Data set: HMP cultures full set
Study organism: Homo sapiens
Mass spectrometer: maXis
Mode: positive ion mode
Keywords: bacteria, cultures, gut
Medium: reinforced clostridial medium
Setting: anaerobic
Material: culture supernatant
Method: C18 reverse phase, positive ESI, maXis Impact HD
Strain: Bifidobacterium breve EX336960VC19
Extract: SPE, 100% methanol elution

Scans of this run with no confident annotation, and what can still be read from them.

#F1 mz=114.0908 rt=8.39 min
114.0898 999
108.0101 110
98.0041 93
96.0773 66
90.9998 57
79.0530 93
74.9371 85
Composition C6H12NO+; not identified further. This scan alone may not settle the call.

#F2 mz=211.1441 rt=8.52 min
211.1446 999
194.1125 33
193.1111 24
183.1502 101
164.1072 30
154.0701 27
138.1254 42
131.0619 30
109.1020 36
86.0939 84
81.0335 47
C11H19N2O2+; most likely C11H18N2O2 as [M+H]+. No structure assigned.

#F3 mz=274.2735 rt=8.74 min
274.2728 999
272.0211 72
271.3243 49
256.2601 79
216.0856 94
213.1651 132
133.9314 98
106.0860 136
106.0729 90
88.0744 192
Composition C16H36NO2+; not identified further.

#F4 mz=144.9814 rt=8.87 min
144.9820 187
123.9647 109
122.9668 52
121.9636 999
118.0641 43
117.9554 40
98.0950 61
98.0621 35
Likely inorganic or metal-containing ion.

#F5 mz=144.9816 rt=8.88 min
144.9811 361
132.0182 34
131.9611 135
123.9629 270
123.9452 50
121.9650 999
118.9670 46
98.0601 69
Likely inorganic or metal-containing ion.

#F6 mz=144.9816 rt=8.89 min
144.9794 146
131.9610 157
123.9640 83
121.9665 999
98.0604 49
Likely inorganic or metal-containing ion.

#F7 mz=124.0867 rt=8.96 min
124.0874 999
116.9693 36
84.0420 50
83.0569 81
Tentative composition C6H10N3+.

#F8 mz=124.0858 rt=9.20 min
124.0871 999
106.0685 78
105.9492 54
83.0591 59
Tentative composition C6H10N3+. This scan alone may not settle the call.

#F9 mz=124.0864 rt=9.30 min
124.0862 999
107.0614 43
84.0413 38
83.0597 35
Composition C6H10N3+; not identified further. This scan alone may not settle the call.

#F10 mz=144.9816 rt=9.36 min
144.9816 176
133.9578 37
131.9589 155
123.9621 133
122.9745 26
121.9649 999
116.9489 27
Likely inorganic or metal-containing ion.

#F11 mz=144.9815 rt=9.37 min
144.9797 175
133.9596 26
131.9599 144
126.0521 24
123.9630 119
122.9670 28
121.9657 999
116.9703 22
Likely inorganic or metal-containing ion.

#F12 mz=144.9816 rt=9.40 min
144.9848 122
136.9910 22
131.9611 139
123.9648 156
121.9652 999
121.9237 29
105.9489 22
Likely inorganic or metal-containing ion.

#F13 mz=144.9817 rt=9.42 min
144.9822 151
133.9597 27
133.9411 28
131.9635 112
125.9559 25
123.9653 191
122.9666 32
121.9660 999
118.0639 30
Likely inorganic or metal-containing ion.

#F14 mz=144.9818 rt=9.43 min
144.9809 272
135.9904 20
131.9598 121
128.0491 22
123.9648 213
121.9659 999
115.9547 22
Likely inorganic or metal-containing ion.

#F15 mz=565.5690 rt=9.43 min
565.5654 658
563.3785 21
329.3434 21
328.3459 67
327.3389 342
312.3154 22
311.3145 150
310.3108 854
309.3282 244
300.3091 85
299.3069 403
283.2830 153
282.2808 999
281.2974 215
Composition C36H73N2O2+; not identified further. This scan alone may not settle the call.
